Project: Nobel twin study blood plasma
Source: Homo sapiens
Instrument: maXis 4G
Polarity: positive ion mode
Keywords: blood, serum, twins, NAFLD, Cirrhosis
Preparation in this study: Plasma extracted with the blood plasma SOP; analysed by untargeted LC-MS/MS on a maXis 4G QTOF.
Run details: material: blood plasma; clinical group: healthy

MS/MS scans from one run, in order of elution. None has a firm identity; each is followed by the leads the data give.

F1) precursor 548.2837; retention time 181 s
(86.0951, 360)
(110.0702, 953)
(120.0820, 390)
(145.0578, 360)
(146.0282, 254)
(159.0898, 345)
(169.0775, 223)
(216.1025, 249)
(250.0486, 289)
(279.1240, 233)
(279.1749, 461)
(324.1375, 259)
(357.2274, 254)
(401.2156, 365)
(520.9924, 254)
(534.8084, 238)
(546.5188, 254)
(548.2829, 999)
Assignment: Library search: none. No formula scored well.

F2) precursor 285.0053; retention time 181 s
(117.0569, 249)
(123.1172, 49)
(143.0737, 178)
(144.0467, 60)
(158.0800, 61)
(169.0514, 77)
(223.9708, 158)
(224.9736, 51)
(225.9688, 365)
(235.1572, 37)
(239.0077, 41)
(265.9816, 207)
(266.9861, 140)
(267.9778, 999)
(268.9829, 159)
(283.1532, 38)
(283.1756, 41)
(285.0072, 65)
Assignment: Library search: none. No formula scored well. Mass differences fit NH3 to 267.9778.

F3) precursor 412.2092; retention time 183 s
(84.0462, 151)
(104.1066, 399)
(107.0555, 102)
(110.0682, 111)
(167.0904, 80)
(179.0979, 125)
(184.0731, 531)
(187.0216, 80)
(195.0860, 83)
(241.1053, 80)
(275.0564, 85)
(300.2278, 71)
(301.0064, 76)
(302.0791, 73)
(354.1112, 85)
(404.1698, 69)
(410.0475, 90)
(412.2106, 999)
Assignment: Best ion formula, uncertain: C17H35NO8P+.

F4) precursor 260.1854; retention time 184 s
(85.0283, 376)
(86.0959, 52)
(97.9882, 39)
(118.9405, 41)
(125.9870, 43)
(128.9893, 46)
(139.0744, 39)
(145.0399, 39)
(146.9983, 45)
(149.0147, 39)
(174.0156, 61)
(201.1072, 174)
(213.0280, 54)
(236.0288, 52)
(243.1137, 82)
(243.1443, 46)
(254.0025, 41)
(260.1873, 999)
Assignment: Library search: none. No formula scored well. By mass alone: 86.0959 C5H12N+, 85.0283 C4H5O2+.

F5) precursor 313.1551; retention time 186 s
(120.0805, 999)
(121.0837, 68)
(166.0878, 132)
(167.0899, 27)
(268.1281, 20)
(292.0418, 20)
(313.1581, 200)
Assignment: Likely formula C18H20N2O3 ([M+H]+, ion C18H21N2O3+). This scan alone may not settle the call.
Peaks:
120.0805 C8H10N+ loss of C10H11NO3
Possible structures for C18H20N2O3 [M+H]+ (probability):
Phe-Phe, NC(Cc1ccccc1)C(=O)NC(Cc1ccccc1)C(=O)O: 32%
3-phenyl-2-(2-phenylethylcarbamoylamino)propanoic acid, O=C(NCCc1ccccc1)NC(Cc1ccccc1)C(=O)O: 7%
Cc1ccc(NC(=O)NC(Cc2ccccc2)C(=O)O)cc1C: 3%
not listed: 58%

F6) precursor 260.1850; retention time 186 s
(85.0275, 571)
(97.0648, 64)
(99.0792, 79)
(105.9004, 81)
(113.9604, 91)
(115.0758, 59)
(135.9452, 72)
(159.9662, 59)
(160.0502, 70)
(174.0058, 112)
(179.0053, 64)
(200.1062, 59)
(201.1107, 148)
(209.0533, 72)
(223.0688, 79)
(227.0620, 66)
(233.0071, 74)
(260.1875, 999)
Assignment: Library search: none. No formula scored well. Mass differences fit C3H9N to 201.1107. By mass alone: 97.0648 C6H9O+.

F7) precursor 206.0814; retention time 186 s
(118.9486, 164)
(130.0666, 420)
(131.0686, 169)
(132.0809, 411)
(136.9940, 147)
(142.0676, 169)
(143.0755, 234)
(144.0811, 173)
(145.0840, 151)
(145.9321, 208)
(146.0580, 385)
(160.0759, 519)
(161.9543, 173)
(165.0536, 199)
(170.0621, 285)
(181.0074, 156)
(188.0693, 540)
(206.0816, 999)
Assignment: Ion formula C11H12NO3+; adduct and structure open.

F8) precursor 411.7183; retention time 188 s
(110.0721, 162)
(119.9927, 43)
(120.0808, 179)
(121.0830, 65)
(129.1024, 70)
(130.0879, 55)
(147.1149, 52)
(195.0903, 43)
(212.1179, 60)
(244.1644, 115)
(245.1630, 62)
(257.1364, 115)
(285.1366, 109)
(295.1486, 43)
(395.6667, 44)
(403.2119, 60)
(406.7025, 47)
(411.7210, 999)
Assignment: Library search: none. No formula scored well. By mass alone: 129.1024 C6H13N2O+, 120.0808 C8H10N+.
